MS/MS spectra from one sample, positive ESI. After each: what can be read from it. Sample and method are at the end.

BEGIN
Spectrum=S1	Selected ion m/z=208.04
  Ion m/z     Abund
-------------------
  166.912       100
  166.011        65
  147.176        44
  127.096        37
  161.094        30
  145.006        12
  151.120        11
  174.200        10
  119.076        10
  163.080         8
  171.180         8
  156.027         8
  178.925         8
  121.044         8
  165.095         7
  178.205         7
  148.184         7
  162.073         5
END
Reads as inorganic or metal-containing ion. This scan alone may not settle the call. (p = 0.77). Elutes at 18.9 min.

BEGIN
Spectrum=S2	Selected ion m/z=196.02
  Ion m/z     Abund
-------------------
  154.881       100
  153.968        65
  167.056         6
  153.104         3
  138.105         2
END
Reads as inorganic or metal-containing ion. (p = 0.65). Elutes at 18.9 min.

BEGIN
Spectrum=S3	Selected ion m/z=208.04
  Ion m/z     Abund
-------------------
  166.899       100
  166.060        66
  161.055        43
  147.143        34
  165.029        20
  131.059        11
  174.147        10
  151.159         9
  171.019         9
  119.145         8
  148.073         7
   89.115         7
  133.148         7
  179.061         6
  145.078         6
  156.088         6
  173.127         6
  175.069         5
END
Reads as inorganic or metal-containing ion. This scan alone may not settle the call. (p = 0.72). Elutes at 18.9 min.

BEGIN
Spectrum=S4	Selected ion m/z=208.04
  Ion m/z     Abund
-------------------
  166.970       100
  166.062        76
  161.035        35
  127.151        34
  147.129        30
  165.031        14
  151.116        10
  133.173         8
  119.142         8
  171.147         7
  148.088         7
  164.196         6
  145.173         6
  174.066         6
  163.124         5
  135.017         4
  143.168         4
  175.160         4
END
Reads as inorganic or metal-containing ion. This scan alone may not settle the call. (p = 0.73). Elutes at 18.9 min.

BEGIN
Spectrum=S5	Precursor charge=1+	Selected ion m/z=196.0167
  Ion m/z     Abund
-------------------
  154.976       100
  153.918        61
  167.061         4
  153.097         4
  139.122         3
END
Reads as inorganic or metal-containing ion. This scan alone may not settle the call. (p = 0.78). Elutes at 18.9 min.

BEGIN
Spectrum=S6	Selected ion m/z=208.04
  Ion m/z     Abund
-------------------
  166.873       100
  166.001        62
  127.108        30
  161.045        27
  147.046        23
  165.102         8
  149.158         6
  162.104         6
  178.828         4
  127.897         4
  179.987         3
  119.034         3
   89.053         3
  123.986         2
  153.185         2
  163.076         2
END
Reads as inorganic or metal-containing ion. This scan alone may not settle the call. (p = 0.67). Elutes at 18.9 min.

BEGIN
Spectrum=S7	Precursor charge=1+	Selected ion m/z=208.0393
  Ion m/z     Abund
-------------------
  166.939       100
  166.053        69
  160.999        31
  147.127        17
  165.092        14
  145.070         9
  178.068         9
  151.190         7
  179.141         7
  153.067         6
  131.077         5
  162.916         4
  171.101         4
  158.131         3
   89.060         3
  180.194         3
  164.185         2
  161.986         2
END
Reads as inorganic or metal-containing ion. This scan alone may not settle the call. (p = 0.75). Elutes at 19.0 min.

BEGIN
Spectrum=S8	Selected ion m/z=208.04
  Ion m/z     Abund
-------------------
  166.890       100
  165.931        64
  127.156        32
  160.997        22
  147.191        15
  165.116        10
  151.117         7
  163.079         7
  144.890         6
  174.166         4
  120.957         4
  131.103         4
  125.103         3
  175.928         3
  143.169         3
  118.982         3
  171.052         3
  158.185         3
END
Reads as inorganic or metal-containing ion. This scan alone may not settle the call. (p = 0.78). Elutes at 19.0 min.

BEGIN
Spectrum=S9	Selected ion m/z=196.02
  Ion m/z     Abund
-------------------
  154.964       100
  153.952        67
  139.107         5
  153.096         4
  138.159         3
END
Reads as inorganic or metal-containing ion. This scan alone may not settle the call. (p = 0.78). Elutes at 19.0 min.

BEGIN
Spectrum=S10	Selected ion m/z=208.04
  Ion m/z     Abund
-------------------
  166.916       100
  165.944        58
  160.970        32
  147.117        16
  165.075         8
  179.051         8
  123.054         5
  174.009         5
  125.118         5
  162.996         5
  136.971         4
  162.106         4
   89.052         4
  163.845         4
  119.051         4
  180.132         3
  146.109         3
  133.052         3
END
Reads as inorganic or metal-containing ion. This scan alone may not settle the call. (p = 0.73). Elutes at 19.0 min.

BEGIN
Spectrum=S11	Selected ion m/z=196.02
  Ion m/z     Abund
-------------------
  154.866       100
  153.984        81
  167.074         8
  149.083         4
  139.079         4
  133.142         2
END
Reads as inorganic or metal-containing ion. This scan alone may not settle the call. (p = 0.78). Elutes at 19.0 min.

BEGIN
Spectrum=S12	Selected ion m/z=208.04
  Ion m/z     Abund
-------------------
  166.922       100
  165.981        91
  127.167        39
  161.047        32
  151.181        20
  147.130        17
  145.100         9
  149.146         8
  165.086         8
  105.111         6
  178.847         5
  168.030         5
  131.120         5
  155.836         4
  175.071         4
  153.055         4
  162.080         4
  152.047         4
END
Reads as inorganic or metal-containing ion. This scan alone may not settle the call. (p = 0.76). Elutes at 19.0 min.

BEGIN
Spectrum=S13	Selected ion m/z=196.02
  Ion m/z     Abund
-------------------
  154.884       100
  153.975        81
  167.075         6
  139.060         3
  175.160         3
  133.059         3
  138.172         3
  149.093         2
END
Reads as inorganic or metal-containing ion. This scan alone may not settle the call. (p = 0.78). Elutes at 19.0 min.

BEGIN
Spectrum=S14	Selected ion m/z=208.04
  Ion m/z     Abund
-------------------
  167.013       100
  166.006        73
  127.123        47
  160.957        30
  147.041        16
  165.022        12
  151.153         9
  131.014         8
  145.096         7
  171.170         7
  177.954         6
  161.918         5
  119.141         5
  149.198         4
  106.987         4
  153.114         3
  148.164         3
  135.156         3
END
Reads as inorganic or metal-containing ion. This scan alone may not settle the call. (p = 0.72). Elutes at 19.0 min.

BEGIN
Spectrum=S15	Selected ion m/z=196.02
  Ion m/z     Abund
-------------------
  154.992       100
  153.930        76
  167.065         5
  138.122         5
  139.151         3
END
Reads as inorganic or metal-containing ion. This scan alone may not settle the call. (p = 0.78). Elutes at 19.0 min.

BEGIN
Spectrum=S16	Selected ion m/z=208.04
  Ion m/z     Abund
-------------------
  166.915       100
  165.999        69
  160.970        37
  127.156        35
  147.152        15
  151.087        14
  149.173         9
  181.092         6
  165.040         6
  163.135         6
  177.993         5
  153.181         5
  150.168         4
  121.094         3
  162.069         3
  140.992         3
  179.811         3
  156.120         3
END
Reads as inorganic or metal-containing ion. This scan alone may not settle the call. (p = 0.78). Elutes at 19.1 min.

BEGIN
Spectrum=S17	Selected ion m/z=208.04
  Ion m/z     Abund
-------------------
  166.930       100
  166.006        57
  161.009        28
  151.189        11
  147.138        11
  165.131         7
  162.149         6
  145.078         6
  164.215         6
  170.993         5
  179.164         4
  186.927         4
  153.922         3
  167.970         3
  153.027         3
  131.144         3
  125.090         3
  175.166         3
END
Reads as inorganic or metal-containing ion. This scan alone may not settle the call. (p = 0.75). Elutes at 19.1 min.

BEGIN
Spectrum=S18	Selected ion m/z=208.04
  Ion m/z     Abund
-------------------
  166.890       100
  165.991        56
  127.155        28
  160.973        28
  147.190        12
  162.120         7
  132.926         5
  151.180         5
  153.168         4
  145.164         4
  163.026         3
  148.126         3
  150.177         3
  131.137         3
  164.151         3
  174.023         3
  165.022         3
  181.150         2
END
Reads as inorganic or metal-containing ion. This scan alone may not settle the call. (p = 0.61). Elutes at 19.1 min.

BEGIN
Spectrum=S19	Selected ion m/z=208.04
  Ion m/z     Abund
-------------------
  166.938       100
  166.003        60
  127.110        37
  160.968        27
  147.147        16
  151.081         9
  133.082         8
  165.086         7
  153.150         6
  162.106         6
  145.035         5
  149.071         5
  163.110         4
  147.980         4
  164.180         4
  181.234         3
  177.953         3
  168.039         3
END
Reads as inorganic or metal-containing ion. This scan alone may not settle the call. (p = 0.77). Elutes at 19.1 min.

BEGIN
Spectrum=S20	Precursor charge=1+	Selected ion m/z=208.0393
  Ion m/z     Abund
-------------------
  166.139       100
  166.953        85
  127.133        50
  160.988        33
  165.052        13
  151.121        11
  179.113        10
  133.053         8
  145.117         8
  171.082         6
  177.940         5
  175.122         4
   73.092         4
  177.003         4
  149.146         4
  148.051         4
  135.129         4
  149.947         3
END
Reads as inorganic or metal-containing ion. This scan alone may not settle the call. (p = 0.74). Elutes at 19.1 min.

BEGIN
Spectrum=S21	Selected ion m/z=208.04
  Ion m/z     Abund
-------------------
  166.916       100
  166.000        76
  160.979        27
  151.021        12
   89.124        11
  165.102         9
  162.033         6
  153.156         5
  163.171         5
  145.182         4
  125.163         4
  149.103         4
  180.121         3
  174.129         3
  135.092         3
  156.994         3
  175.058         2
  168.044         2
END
Reads as inorganic or metal-containing ion. This scan alone may not settle the call. (p = 0.78). Elutes at 19.2 min.

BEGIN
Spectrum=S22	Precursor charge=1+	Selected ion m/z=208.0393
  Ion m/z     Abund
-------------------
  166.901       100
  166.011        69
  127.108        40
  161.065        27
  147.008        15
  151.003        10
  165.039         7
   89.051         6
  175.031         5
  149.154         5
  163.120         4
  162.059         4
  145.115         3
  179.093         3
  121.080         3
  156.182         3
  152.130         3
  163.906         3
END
Reads as inorganic or metal-containing ion. This scan alone may not settle the call. (p = 0.74). Elutes at 19.3 min.

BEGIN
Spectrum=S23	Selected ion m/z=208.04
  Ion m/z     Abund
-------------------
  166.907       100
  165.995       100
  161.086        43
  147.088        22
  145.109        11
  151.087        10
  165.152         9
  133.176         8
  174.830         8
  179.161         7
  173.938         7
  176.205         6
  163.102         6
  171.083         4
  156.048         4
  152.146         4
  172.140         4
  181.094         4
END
Reads as inorganic or metal-containing ion. This scan alone may not settle the call. (p = 0.76). Elutes at 19.4 min.

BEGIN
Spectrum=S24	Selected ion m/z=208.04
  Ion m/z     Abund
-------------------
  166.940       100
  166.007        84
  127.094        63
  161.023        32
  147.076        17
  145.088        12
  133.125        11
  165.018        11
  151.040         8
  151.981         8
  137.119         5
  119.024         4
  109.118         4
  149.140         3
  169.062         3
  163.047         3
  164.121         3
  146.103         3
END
Reads as inorganic or metal-containing ion. This scan alone may not settle the call. (p = 0.76). Elutes at 19.4 min.

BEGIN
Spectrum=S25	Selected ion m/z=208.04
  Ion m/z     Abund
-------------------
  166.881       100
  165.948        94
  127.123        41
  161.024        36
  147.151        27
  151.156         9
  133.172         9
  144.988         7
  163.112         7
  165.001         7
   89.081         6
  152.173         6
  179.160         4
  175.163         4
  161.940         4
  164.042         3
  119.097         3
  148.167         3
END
Reads as inorganic or metal-containing ion. This scan alone may not settle the call. (p = 0.72). Elutes at 19.4 min.

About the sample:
Organism or sample type: Thalassiosira pseudonana
Mass spectrometer: Thermo Scientific LTQ FT Ultra
Preparation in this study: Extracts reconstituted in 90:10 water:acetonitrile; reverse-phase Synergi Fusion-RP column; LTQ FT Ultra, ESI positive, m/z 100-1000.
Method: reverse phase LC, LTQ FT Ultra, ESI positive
Extract: 90:10 water:acetonitrile
Project: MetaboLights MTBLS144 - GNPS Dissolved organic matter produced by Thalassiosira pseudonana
